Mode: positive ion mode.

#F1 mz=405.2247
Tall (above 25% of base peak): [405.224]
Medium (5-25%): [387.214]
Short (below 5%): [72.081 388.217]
Likely formula C21H34O6 ([M+Na]+, ion C21H34NaO6+). This scan alone may not settle the call. Retention time: 181 s.
Annotated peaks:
- 405.224: precursor
- 387.214: C21H32NaO5+ loss of H2O
Possible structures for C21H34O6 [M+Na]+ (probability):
- 14% Sarcostin, CC(O)C1(O)CCC2(O)C3(O)CC=C4CC(O)CCC4(C)C3CC(O)C12C
- 3% CC(O)C1(O)CCC2(O)C3CC=C4CC(O)CCC4(C)C3C(O)C2(O)C1C
- 83% none of these

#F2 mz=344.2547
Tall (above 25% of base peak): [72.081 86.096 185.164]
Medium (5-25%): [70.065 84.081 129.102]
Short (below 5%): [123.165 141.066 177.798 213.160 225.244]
Tentatively Val-Leu-Ile, CCC(C)C(NC(=O)C(CC(C)C)NC(=O)C(N)C(C)C)C(=O)O or a related isomer (C17H33N3O4, [M+H]+). Class: Polypeptides. Retention time: 169 s.
Annotated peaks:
- 213.160: C11H21N2O2+ loss of C6H13NO2
- 185.164: C10H21N2O+ loss of C7H13NO3
- 129.102: C6H13N2O+
- 86.096: C5H12N+
- 84.081: C5H10N+
- 72.081: C4H10N+
- 70.065: C4H8N+
Possible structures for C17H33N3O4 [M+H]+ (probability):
- 6% Val-Ile-Ile, CCC(C)C(NC(=O)C(NC(=O)C(N)C(C)C)C(C)CC)C(=O)O
- 4% Val-Ile-Leu, CCC(C)C(NC(=O)C(N)C(C)C)C(=O)NC(CC(C)C)C(=O)O
- 3% Val-Leu-Ile, CCC(C)C(NC(=O)C(CC(C)C)NC(=O)C(N)C(C)C)C(=O)O
- 87% none of these

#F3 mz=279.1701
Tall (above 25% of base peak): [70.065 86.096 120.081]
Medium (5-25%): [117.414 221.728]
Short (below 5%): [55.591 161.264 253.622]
Likely formula C15H22N2O3 ([M+H]+, ion C15H23N2O3+). Class: Carboxylic acids and derivatives. Retention time: 166 s.
Annotated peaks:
- 120.081: C8H10N+ loss of C7H13NO3
- 86.096: C5H12N+ loss of C10H11NO3
- 70.065: C4H8N+
Possible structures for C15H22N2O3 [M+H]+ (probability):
- 8% H-Leu-Phe-OH, CC(C)CC(N)C(=O)NC(Cc1ccccc1)C(=O)O
- 5% H-Ile-Phe, CCC(C)C(N)C(=O)NC(Cc1ccccc1)C(=O)O
- 5% Phenylalanylisoleucine, CCC(C)C(NC(=O)C(N)Cc1ccccc1)C(=O)O
- 4% H-Phe-Leu-OH, CC(C)CC(NC(=O)C(N)Cc1ccccc1)C(=O)O
- 78% none of these

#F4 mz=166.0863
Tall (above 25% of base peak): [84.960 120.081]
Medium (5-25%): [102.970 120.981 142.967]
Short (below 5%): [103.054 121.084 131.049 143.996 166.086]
The ion is C9H12NO2+. Some main peaks are unassigned, so the spectrum may be mixed. Retention time: 175 s.

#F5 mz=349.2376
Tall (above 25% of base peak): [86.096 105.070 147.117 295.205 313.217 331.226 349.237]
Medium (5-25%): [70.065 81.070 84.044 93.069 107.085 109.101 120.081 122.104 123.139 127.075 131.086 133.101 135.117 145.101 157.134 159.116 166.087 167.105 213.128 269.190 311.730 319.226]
Mass differences fit H2O to 331.226, CH2O to 319.226, 2 H2O to 313.217, 3 H2O to 295.205. Small ions: 157.134 C8H17N2O+, 147.117 C11H15+, 145.101 C11H13+, 135.117 C10H15+, 133.101 C10H13+, 131.086 C10H11+, 120.081 C8H10N+, 109.101 C8H13+, 107.085 C8H11+, 105.070 C8H9+, 93.069 C7H9+, 86.096 C5H12N+, 84.044 C4H6NO+, 81.070 C6H9+, 70.065 C4H8N+. Often a marker: 86.096 (leucine or isoleucine immonium); isomers are possible. Retention time: 172 s.

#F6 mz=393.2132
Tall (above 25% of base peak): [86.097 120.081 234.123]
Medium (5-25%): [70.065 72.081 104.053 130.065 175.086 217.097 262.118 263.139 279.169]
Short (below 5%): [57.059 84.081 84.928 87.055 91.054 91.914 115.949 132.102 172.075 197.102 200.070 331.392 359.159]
Tentatively Asn-Phe-Leu, CC(C)CC(NC(=O)C(Cc1ccccc1)NC(=O)C(N)CC(N)=O)C(=O)O or a related isomer (C19H28N4O5, [M+H]+). Class: Polypeptides. Retention time: 178 s.
Annotated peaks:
- 279.169: C15H23N2O3+ loss of C4H6N2O2
- 263.139: C14H19N2O3+ loss of C5H10N2O2
- 262.118: C13H16N3O3+ loss of C6H13NO2
- 234.123: C12H16N3O2+ loss of C7H13NO3
- 217.097: C12H13N2O2+ loss of C7H16N2O3
- 200.070: C12H10NO2+ loss of C7H19N3O3
- 175.086: C10H11N2O+
- 132.102: C6H14NO2+
- 130.065: C9H8N+
- 120.081: C8H10N+
- 87.055: C3H7N2O+
- 86.097: C5H12N+
- 84.081: C5H10N+
- 72.081: C4H10N+
- 70.065: C4H8N+
Possible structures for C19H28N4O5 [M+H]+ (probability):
- 32% Asn-Phe-Leu, CC(C)CC(NC(=O)C(Cc1ccccc1)NC(=O)C(N)CC(N)=O)C(=O)O
- 9% Asn-Phe-Ile, CCC(C)C(NC(=O)C(Cc1ccccc1)NC(=O)C(N)CC(N)=O)C(=O)O
- 59% none of these

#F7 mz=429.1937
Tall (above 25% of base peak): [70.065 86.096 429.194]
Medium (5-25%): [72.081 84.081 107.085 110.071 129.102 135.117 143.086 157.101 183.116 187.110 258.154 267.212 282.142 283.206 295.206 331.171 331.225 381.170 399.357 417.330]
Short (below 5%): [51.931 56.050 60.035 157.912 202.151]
Small ions: 157.101 C12H13+, 143.086 C11H11+, 135.117 C10H15+, 110.071 C5H8N3+, 107.085 C8H11+, 86.096 C5H12N+, 84.081 C5H10N+, 72.081 C4H10N+, 70.065 C4H8N+, 56.050 C3H6N+. Often a marker: 86.096 (leucine or isoleucine immonium), 70.065 (proline immonium); isomers are possible. Retention time: 168 s.

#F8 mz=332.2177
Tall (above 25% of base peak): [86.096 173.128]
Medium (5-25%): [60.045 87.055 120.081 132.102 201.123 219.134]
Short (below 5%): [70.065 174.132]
Tentatively Ser-Ile-Leu, CCC(C)C(NC(=O)C(N)CO)C(=O)NC(CC(C)C)C(=O)O or a related isomer (C15H29N3O5, [M+H]+). Class: Carboxylic acids and derivatives. Retention time: 165 s.
Annotated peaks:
- 219.134: C9H19N2O4+ loss of C6H11NO
- 201.123: C9H17N2O3+ loss of C6H13NO2
- 173.128: C8H17N2O2+ loss of C7H13NO3
- 132.102: C6H14NO2+
- 120.081: C8H10N+
- 87.055: C3H7N2O+
- 86.096: C5H12N+
- 60.045: C2H6NO+
Possible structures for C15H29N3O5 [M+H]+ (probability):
- 16% Ser-Ile-Ile, CCC(C)C(NC(=O)C(NC(=O)C(N)CO)C(C)CC)C(=O)O
- 10% Ser-Ile-Leu, CCC(C)C(NC(=O)C(N)CO)C(=O)NC(CC(C)C)C(=O)O
- 4% Ser-Leu-Leu, CC(C)CC(NC(=O)C(CC(C)C)NC(=O)C(N)CO)C(=O)O
- 4% Ser-Leu-Ile, CCC(C)C(NC(=O)C(CC(C)C)NC(=O)C(N)CO)C(=O)O
- 66% none of these

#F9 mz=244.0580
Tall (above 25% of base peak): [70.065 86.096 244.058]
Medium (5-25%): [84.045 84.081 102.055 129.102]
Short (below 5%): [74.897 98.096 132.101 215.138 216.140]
Formula candidates: C6H15NO7P+ (74% of fragment height); C8H15KNO5+ (74% of fragment height). If C6H15NO7P+: assigned ions: 132.101 C6H14NO2+, 102.055 C4H8NO2+, 98.096 C6H12N+, 86.096 C5H12N+, 84.081 C5H10N+, 84.045 C4H6NO+, 70.065 C4H8N+. Retention time: 165 s.

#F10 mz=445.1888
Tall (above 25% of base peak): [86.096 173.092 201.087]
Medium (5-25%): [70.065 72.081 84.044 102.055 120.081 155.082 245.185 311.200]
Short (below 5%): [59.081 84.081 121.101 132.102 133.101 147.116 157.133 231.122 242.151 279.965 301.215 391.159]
Formula candidates: C23H30N2O5P+ (91% of fragment height). Small ions: 120.081 C8H10N+, 102.055 C4H8NO2+, 86.096 C5H12N+, 84.044 C4H6NO+, 72.081 C4H10N+, 70.065 C4H8N+. Often a marker: 86.096 (leucine or isoleucine immonium); isomers are possible. Retention time: 171 s.

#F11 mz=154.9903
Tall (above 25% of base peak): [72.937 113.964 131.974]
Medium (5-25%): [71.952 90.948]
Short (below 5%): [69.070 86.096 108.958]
Likely inorganic or metal-containing ion. Retention time: 170 s.

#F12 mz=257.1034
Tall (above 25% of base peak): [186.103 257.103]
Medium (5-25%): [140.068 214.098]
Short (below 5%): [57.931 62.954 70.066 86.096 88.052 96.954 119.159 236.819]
[M+H]+ of C13H12N4O2, probably Lumiflavin, Cc1cc2nc3c(O)nc(=O)nc-3n(C)c2cc1C. Class: Pteridines and derivatives. Retention time: 171 s.
Annotated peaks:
- 257.103: precursor
- 214.098: C12H12N3O+ loss of HNCO
- 186.103: C11H12N3+ loss of C2HNO2
- 70.066: C4H8N+ loss of C9H5N3O2
Possible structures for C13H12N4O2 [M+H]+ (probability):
- 80% Lumiflavin, Cc1cc2nc3c(O)nc(=O)nc-3n(C)c2cc1C
- 20% none of these

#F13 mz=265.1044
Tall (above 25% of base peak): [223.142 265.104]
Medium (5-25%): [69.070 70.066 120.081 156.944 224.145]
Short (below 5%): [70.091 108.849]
Ion formula probably C12H18NaO5+. This ion alone may not settle the call. Some main peaks are unassigned, so the spectrum may be mixed. Retention time: 165 s.

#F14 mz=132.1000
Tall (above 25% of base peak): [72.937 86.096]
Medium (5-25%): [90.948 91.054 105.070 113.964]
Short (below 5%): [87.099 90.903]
Likely formula C6H13NO2 ([M+H]+, ion C6H14NO2+). Class: Carboxylic acids and derivatives. Retention time: 167 s.
Annotated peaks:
- 86.096: C5H12N+ loss of CH2O2
Possible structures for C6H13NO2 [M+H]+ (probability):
- 16% Leucine, CC(C)CC(N)C(=O)O
- 6% Isoleucine, CCC(C)C(N)C(=O)O
- 78% none of these

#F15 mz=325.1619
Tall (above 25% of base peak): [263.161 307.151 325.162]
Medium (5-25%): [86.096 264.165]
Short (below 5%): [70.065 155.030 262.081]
Mass differences fit H2O to 307.151. Small ions: 86.096 C5H12N+. Retention time: 177 s.

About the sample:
Source: Rattus norvegicus
Instrument: Q Exactive
Preparation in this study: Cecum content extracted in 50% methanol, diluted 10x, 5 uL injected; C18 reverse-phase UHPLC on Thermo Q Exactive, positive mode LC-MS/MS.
This injection: setting: site NY; method: C18 reverse phase, positive mode, Q Exactive; material: cecum; extract: 50% MeOH
Title: CMI - SEED - Cecum Metabolomics
MassIVE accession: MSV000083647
